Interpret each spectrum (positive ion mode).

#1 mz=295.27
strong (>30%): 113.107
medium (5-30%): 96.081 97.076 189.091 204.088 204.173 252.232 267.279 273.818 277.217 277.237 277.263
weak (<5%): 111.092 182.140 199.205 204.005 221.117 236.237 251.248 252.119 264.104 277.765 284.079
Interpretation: No formula scored well. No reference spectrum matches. Elutes at 25.6 min.

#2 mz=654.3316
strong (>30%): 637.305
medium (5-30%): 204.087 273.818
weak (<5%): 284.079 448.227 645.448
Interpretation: No formula scored well. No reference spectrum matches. Elutes at 29.7 min.

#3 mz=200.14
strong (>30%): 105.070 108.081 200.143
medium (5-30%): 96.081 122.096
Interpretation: Fragments with one fitting formula: 122.096 C8H12N+, 108.081 C7H10N+, 105.070 C8H9+, 96.081 C6H10N+. No formula scored well. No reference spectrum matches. Elutes at 22.8 min.

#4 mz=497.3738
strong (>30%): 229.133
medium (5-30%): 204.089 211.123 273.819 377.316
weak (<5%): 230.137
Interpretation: No formula scored well. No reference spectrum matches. Elutes at 26.6 min.

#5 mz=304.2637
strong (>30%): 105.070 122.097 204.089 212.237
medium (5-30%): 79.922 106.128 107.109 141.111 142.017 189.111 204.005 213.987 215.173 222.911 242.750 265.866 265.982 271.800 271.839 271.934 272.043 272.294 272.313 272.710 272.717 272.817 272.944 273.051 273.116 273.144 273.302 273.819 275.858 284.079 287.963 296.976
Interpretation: Fragments with one fitting formula: 122.097 C8H12N+, 105.070 C8H9+. No formula scored well. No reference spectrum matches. Elutes at 27.9 min.

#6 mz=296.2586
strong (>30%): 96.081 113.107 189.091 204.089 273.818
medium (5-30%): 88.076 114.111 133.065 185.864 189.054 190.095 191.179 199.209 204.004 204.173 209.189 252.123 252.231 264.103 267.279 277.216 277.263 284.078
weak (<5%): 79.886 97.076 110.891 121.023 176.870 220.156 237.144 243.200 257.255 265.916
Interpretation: Fragments with one fitting formula: 96.081 C6H10N+, 88.076 C4H10NO+. No formula scored well. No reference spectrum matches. Elutes at 25.4 min.

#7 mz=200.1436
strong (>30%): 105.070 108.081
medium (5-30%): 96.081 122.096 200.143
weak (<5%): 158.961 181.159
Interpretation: Fragments with one fitting formula: 122.096 C8H12N+, 108.081 C7H10N+, 105.070 C8H9+, 96.081 C6H10N+. No formula scored well. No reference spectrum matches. Elutes at 22.2 min.

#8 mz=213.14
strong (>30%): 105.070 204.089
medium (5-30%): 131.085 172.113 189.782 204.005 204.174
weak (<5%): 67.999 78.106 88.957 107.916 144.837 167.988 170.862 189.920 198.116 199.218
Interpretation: Fragments with one fitting formula: 131.085 C10H11+, 105.070 C8H9+. No formula scored well. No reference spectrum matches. Elutes at 26.4 min.

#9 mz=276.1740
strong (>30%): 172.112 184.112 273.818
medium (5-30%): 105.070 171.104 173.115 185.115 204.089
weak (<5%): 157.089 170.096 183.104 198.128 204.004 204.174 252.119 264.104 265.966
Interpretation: Fragments with one fitting formula: 172.112 C12H14N+, 105.070 C8H9+. No formula scored well. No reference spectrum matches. Elutes at 25.7 min.

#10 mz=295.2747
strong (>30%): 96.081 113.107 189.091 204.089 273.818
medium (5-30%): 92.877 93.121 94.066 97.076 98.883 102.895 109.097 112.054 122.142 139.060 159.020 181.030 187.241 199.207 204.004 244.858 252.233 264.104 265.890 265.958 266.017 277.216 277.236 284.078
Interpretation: Fragments with one fitting formula: 113.107 C6H13N2+, 97.076 C5H9N2+, 96.081 C6H10N+. No formula scored well. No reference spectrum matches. Elutes at 25.7 min.

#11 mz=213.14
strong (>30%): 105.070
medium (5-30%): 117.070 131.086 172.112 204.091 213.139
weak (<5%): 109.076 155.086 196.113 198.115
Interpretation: Fragments with one fitting formula: 172.112 C12H14N+, 131.086 C10H11+, 117.070 C9H9+, 105.070 C8H9+. No formula scored well. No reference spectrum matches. Elutes at 28.0 min.

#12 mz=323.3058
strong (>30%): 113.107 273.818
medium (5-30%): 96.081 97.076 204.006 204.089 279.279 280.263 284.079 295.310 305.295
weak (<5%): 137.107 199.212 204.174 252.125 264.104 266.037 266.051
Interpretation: Fragments with one fitting formula: 113.107 C6H13N2+, 97.076 C5H9N2+, 96.081 C6H10N+. No formula scored well. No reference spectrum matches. Elutes at 29.5 min.

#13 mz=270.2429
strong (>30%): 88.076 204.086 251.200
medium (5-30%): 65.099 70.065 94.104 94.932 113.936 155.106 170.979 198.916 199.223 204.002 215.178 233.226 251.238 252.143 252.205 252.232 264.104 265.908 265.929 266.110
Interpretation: Fragments with one fitting formula: 155.106 C9H15O2+, 88.076 C4H10NO+, 70.065 C4H8N+. No formula scored well. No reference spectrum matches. Elutes at 24.1 min.

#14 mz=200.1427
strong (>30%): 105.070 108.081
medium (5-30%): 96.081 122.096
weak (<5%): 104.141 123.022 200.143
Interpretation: Fragments with one fitting formula: 122.096 C8H12N+, 108.081 C7H10N+, 105.070 C8H9+, 96.081 C6H10N+. No formula scored well. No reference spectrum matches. Elutes at 23.3 min.

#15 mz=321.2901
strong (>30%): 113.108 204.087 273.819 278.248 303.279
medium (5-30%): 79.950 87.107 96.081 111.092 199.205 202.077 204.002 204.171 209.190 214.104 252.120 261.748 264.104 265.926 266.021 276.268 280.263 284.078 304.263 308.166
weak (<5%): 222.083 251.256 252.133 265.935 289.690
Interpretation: Fragments with one fitting formula: 113.108 C6H13N2+, 111.092 C6H11N2+, 96.081 C6H10N+. No formula scored well. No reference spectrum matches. Elutes at 29.1 min.

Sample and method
Source given for the study: Bacteria
Mass spectrometer: LTQ Orbitrap
Method: LTQ Orbitrap positive mode
Material: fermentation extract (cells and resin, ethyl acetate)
Strain: isolate KP121
Medium: ISP-2 broth with sea salt
Dataset: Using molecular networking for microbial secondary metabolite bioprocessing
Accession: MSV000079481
